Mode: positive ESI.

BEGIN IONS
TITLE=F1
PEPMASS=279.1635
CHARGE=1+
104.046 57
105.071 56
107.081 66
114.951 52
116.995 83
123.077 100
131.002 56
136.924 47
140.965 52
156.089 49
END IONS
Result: No confident formula. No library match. RT = 18.3 min

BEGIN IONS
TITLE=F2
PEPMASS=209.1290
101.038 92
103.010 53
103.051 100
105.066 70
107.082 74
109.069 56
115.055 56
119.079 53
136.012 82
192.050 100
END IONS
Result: The ion at 105.066 would be the monomer if this is a proton-bound dimer. By mass alone: 105.066 C3H9N2O2+. No confident formula. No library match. RT = 18.6 min

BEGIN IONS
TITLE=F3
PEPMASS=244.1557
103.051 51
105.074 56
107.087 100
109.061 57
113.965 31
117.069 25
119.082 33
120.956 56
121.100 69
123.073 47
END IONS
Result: No confident formula. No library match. RT = 18.5 min

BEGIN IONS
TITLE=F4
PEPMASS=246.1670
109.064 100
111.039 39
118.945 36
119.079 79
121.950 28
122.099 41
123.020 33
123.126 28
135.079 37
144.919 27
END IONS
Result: No confident formula. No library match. RT = 18.4 min

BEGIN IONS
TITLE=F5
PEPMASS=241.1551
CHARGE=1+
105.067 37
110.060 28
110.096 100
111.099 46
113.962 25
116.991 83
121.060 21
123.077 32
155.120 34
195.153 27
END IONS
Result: Ion formula probably C12H21N2O3+. This scan alone may not settle the call. Some main peaks are unassigned, so the spectrum may be mixed. RT = 18.1 min

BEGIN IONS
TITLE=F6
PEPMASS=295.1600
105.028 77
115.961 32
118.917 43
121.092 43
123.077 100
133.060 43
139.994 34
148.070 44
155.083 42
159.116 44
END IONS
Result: No confident formula. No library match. RT = 18.1 min

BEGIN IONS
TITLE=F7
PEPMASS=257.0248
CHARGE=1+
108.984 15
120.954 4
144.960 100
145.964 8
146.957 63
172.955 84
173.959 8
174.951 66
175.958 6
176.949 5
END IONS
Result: Likely inorganic or metal-containing ion. RT = 18.4 min

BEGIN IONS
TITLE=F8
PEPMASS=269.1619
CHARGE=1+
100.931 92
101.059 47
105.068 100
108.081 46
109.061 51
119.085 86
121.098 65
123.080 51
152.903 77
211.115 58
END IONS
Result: By mass alone: 108.081 C7H10N+. No confident formula. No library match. RT = 18.4 min

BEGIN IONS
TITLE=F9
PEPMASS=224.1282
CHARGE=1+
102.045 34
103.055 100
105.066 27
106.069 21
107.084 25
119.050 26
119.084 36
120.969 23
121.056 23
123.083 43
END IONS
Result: Ion formula probably C12H18NO3+. Some main peaks are unassigned, so the spectrum may be mixed. RT = 18.4 min

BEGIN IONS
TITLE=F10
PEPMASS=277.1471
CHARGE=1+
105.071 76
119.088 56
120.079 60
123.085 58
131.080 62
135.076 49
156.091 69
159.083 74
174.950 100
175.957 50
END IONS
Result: No confident formula. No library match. RT = 18.6 min

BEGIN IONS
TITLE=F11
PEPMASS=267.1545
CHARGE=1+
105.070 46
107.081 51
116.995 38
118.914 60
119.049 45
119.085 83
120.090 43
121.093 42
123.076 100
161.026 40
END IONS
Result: No confident formula. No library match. RT = 18.7 min

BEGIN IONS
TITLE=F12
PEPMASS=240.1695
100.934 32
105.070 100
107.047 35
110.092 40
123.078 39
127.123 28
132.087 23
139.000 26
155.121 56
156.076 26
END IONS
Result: By mass alone: 127.123 C7H15N2+, 105.070 C8H9+. No confident formula. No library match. RT = 18.5 min

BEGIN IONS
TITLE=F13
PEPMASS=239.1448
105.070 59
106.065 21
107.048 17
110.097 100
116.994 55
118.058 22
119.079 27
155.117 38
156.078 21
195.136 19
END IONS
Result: By mass alone: 105.070 C8H9+. No confident formula. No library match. RT = 18.2 min

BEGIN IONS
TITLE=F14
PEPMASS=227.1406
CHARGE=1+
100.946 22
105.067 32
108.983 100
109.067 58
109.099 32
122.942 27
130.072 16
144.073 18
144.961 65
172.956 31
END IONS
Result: No confident formula. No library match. RT = 18.2 min

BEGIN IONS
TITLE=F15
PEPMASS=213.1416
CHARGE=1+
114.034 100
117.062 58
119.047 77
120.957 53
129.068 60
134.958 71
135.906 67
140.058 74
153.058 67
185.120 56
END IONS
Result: No confident formula. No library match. RT = 18.1 min

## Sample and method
Listed for the study as a whole: rat, mouse
MS platform: 6530 QTOF/MS
Preparation in this study: Plasma samples from orally dosed animals analysed by LC-MS/MS on an Agilent 6530 QTOF.
Sample metadata: time: 2 h; material: plasma
Study: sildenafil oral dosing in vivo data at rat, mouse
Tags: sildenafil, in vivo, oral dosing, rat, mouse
